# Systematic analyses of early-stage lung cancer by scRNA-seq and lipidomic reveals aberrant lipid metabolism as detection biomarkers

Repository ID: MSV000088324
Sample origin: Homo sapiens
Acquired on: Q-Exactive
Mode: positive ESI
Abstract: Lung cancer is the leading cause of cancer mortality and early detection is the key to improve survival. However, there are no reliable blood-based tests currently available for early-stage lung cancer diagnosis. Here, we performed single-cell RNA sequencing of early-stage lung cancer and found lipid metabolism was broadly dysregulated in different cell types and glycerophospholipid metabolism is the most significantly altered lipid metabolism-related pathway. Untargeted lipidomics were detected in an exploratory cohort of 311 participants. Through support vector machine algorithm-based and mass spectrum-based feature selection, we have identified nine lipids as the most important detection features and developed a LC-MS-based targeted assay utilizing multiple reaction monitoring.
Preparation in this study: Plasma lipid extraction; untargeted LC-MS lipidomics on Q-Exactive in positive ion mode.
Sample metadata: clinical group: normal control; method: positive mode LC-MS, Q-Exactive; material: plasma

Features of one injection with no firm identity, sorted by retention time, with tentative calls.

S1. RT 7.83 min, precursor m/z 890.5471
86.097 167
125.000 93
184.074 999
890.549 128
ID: Best ion formula, uncertain: C47H82NNaO11P+. Another ion of the same compound would help confirm this. Estimated probability 0.56.
Peak assignments: 86.097: C5H12N+; 890.549: C47H82NNaO11P+ precursor

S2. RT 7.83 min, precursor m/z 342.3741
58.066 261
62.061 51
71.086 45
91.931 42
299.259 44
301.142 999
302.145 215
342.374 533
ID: Fragments with one fitting formula: 62.061 C2H8NO+, 58.066 C3H8N+. Formula: undetermined. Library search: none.

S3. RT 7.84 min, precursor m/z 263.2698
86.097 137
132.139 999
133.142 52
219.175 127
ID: Best ion formula, uncertain: C14H35N2O2+. Estimated probability 0.78.
Peak assignments: 86.097: C5H12N+; 132.139: C7H18NO+

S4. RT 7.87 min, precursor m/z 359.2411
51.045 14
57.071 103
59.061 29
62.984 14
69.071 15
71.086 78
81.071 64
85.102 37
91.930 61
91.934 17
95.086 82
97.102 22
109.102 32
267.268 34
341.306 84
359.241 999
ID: Likely formula C17H36O6 ([M+Na]+, ion C17H36NaO6+). Another ion of the same compound would help confirm this. Estimated probability 0.88.
Peak assignments: 57.071: C4H9+; 69.071: C5H9+; 71.086: C5H11+; 81.071: C6H9+; 85.102: C6H13+; 95.086: C7H11+; 97.102: C7H13+; 109.102: C8H13+; 359.241: C17H36NaO6+ precursor

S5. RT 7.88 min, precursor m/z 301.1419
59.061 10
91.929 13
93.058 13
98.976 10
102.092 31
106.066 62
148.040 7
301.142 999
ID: Fragments with one fitting formula: 106.066 C7H8N+, 59.061 C2H7N2+. Formula: undetermined. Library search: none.

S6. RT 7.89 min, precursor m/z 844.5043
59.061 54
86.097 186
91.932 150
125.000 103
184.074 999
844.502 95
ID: Fragments with one fitting formula: 86.097 C5H12N+, 59.061 C2H7N2+. Formula: undetermined. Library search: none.

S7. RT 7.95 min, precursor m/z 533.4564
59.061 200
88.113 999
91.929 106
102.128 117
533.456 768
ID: Ion formula C32H62NaO4+; adduct and structure open. Another ion of the same compound would help confirm this. Much of the strong signal is not assigned to this ion.

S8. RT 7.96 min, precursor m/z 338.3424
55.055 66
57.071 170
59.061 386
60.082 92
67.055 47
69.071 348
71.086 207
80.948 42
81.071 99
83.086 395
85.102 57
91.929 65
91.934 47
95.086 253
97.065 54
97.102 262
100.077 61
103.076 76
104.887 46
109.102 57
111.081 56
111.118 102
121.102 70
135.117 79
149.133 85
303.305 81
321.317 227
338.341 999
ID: Likely formula C22H43NO ([M+H]+, ion C22H44NO+). Estimated probability 0.81.
Peak assignments: 55.055: C4H7+; 57.071: C4H9+; 60.082: C3H10N+; 67.055: C5H7+; 69.071: C5H9+; 71.086: C5H11+; 81.071: C6H9+; 83.086: C6H11+; 85.102: C6H13+; 95.086: C7H11+; 97.065: C6H9O+; 97.102: C7H13+; 100.077: C5H10NO+; 109.102: C8H13+; 111.081: C7H11O+; 111.118: C8H15+; 121.102: C9H13+; 135.117: C10H15+; 149.133: C11H17+; 303.305: C22H39+ (loss of H2O + NH3); 321.317: C22H41O+ (loss of NH3); 338.341: C22H44NO+ precursor

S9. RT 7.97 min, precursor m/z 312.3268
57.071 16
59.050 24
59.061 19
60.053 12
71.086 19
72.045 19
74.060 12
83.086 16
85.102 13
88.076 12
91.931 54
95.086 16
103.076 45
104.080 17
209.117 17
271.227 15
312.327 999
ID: Best ion formula, uncertain: C20H42NO+. This scan alone may not settle the call.

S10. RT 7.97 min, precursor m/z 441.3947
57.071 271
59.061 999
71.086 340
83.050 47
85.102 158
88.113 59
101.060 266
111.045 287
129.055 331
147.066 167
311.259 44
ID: Likely formula C27H52O4 ([M+H]+, ion C27H53O4+). Class: Fatty Acyls. Estimated probability 0.90.
Peak assignments: 57.071: C4H9+; 71.086: C5H11+; 83.050: C5H7O+; 85.102: C6H13+; 101.060: C5H9O2+; 111.045: C6H7O2+; 129.055: C6H9O3+; 147.066: C6H11O4+; 311.259: C19H35O3+
Candidates for C27H52O4 [M+H]+, with the chance of each: 14% CCCCCCCCCCCCCOC(=O)CCCCC(=O)OCCCCCCCC (in silico); 86% none of these

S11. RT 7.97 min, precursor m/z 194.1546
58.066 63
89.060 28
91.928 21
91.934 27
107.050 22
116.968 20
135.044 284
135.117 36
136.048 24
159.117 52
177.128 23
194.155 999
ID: Likely formula C12H19NO ([M+H]+, ion C12H20NO+).

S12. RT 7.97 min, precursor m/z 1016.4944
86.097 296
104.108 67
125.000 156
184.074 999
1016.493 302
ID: Fragments with one fitting formula: 104.108 C5H14NO+, 86.097 C5H12N+. Formula: undetermined. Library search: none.

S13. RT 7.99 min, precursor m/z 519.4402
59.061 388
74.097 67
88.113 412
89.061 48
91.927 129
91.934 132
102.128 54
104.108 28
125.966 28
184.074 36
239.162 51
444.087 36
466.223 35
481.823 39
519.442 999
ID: Ion formula C31H60NaO4+; adduct and structure open. Another ion of the same compound would help confirm this. Much of the strong signal is not assigned to this ion.

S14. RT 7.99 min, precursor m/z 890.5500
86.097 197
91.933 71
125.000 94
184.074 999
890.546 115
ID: Best ion formula, uncertain: C47H82NNaO11P+. Another ion of the same compound would help confirm this. Estimated probability 0.66.
Peak assignments: 86.097: C5H12N+

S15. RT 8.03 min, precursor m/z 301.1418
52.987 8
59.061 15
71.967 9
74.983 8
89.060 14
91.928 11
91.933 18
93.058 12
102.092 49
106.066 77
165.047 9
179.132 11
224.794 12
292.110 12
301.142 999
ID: Fragments with one fitting formula: 106.066 C7H8N+, 89.060 C4H9O2+, 59.061 C2H7N2+. Formula: undetermined. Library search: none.

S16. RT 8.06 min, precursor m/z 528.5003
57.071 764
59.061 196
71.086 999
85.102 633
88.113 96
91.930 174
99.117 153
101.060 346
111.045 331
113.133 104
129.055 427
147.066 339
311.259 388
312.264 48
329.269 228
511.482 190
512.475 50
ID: Likely formula C32H62O4 ([M+NH4]+, ion C32H66NO4+). Estimated probability 0.88.
Peak assignments: 57.071: C4H9+; 71.086: C5H11+; 85.102: C6H13+; 99.117: C7H15+; 101.060: C5H9O2+; 111.045: C6H7O2+; 113.133: C8H17+; 129.055: C6H9O3+; 147.066: C6H11O4+; 329.269: C19H37O4+
Candidates for C32H62O4 [M+NH4]+, with the chance of each: 16% bis(11-methyldodecyl) hexanedioate, CC(C)CCCCCCCCCCOC(=O)CCCCC(=O)OCCCCCCCCCCC(C)C; 12% ditridecyl hexanedioate, CCCCCCCCCCCCCOC(=O)CCCCC(=O)OCCCCCCCCCCCCC; 72% none of these
